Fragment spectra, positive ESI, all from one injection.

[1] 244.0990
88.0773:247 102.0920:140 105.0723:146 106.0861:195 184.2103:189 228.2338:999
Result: By mass alone: 106.0861 C4H12NO2+, 102.0920 C5H12NO+. No confident formula. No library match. Retention time: 5.0 min.

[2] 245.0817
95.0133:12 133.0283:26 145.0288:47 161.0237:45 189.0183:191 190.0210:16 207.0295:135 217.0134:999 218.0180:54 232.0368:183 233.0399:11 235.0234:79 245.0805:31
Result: Ion C14H13O4+, likely [M+H]+ of C14H12O4; structure open. Much of the strong signal is not assigned to this ion. Retention time: 5.2 min.

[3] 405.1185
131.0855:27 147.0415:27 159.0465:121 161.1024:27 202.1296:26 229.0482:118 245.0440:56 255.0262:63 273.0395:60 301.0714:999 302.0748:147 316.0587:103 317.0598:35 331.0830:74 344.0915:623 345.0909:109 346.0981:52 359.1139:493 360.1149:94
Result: Tentative composition C20H21O9+. Confidence 0.76. Retention time: 5.3 min.
Fragment ions: 245.0440 C13H9O5+; 273.0395 C14H9O6+; 301.0714 C16H13O6+; 316.0587 C16H12O7+•; 331.0830 C17H15O7+; 344.0915 C18H16O7+•; 359.1139 C19H19O7+
Possible structures for C20H20O9 [M+H]+ (probability): Sculezonone B, COc1c(O)c2c3c(c(O)c(O)c(C)c3c1O)C(=O)C(O)(C(C)(C)C(C)=O)C2=O (0.13); none of these (0.87)

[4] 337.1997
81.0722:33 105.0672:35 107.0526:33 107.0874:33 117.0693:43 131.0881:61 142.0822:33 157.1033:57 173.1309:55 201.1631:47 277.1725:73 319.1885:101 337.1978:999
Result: Tentative composition C17H30NaO5+. Retention time: 5.5 min.

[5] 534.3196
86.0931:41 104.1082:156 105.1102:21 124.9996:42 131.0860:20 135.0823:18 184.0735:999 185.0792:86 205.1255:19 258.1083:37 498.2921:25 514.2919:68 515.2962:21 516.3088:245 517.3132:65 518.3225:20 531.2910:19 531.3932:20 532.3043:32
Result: Probably PC 18:2, C26H48NO8P, as [M+H]+. This scan alone may not settle the call. Confidence 0.82. Retention time: 5.6 min.
Fragment ions: 104.1082 C5H14NO+; 124.9996 C2H6O4P+; 184.0735 C5H15NO4P+; 516.3088 C26H47NO7P+

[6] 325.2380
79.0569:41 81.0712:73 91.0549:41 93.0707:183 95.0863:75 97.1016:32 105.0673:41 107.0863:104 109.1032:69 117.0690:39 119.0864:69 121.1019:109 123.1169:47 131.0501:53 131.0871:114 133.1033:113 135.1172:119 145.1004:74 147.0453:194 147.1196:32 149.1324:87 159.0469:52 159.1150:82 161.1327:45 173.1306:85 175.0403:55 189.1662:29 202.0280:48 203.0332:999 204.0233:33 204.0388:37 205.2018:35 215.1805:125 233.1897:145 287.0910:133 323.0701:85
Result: Tentative composition C19H33O4+. Much of the strong signal is not assigned to this ion. Retention time: 5.9 min.

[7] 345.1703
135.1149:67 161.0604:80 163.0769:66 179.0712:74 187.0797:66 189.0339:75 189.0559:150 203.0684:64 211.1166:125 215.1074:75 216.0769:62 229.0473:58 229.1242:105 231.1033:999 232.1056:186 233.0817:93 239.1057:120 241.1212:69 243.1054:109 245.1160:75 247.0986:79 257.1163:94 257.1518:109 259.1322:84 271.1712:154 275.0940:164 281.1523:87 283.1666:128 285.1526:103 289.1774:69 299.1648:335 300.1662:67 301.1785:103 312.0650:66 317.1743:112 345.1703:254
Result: Precursor loses CH2O2 to 299.1648, C2H2O3 to 271.1712. No confident formula. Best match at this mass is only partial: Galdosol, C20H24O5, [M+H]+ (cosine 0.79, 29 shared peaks). Retention time: 6.5 min.

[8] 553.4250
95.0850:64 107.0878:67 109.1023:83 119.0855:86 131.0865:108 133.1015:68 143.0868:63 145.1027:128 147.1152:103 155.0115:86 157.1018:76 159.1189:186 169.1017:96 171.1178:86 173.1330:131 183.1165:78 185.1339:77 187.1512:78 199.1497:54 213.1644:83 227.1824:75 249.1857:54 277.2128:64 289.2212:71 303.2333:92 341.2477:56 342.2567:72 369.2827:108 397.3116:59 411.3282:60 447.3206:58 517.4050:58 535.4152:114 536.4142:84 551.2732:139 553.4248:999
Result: Tentative composition C36H57O4+. Confidence 0.69. Retention time: 6.7 min.
Fragment ions: 95.0850 C7H11+; 109.1023 C8H13+; 119.0855 C9H11+; 131.0865 C10H11+; 133.1015 C10H13+; 143.0868 C11H11+; 157.1018 C12H13+; 169.1017 C13H13+; 171.1178 C13H15+; 173.1330 C13H17+; 183.1165 C14H15+; 185.1339 C14H17+; 199.1497 C15H19+; 213.1644 C16H21+; 249.1857 C16H25O2+; 303.2333 C20H31O2+; 341.2477 C23H33O2+; 342.2567 C23H34O2+•; 397.3116 C27H41O2+; 411.3282 C28H43O2+; 517.4050 C36H53O2+; 535.4152 C36H55O3+; 553.4248 C36H57O4+ precursor

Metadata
Source given for the study: food metagenome
Mass spectrometer: maXis
Preparation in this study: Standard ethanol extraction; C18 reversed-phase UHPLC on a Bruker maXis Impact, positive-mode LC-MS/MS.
Study design: Untargeted metabolomics of diverse complex food samples, including condiments, sauces, spices and sweeteners, extracted with ethanol. The study is a survey of food chemistry with no designed group comparison.
Extract: ethanol
Method: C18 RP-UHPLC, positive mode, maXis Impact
Material: Herb salt, large amount
Title: GFOP - Food - Plate10 complex condiments
